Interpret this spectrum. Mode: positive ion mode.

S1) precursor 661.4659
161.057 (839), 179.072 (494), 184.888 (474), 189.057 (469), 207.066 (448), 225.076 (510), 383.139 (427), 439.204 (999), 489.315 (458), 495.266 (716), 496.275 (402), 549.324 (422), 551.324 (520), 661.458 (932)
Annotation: Best ion formula, uncertain: C37H66NaO8+. This spectrum alone may not be enough to confirm it. Some main peaks are unassigned, so the spectrum may be mixed. Retention 514 s.

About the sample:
Mass spectrometer: maXis
Preparation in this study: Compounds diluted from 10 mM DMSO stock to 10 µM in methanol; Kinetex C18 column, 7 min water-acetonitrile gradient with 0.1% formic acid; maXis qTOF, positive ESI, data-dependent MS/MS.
This injection: run type: standard; material: natural product library compound MLS001146619; method: Bruker maXis qTOF, positive ESI, C18 reversed phase LC-MS/MS
Study: NIH Natural Products Library
MassIVE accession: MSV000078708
